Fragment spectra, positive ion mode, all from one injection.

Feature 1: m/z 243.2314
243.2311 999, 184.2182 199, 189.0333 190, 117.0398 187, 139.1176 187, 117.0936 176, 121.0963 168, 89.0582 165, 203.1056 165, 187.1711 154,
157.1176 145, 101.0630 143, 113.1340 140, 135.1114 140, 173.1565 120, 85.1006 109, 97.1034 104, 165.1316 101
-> C15H31O2+; most likely C15H30O2 as [M+H]+. No structure assigned. RT = 450 s

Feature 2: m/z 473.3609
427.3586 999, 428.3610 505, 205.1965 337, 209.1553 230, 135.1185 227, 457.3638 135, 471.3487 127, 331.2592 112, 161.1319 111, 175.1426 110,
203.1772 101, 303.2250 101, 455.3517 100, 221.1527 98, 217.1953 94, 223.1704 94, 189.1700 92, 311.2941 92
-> Low-mass fragments fit 161.1319 C12H17+. RT = 496 s

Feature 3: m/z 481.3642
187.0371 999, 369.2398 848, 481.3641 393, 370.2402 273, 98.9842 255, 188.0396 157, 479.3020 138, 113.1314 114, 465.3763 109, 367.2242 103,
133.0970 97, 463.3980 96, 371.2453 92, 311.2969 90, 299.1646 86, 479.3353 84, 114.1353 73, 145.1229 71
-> Low-mass fragments fit 145.1229 C8H17O2+, 133.0970 C5H13N2O2+, 113.1314 C8H17+. Tentative formulas, best first: C25H54O6P+ (48% of fragment height). RT = 495 s

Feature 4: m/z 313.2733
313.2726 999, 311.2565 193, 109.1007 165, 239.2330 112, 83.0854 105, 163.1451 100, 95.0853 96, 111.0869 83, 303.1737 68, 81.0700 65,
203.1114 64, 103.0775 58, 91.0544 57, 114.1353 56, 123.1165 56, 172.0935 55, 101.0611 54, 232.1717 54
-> Tentative composition C19H37O3+. RT = 447 s

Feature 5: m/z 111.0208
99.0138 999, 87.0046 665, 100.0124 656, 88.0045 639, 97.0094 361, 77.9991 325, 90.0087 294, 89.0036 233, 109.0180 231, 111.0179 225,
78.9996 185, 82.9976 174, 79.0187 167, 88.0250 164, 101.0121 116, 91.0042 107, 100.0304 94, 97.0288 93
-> Unassigned. RT = 600 s

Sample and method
Species: Homo sapiens
Mass spectrometer: maXis
Preparation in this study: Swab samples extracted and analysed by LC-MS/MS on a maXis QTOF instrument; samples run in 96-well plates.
Material: skin of right hand
Project: Amazon skin and environmental samples
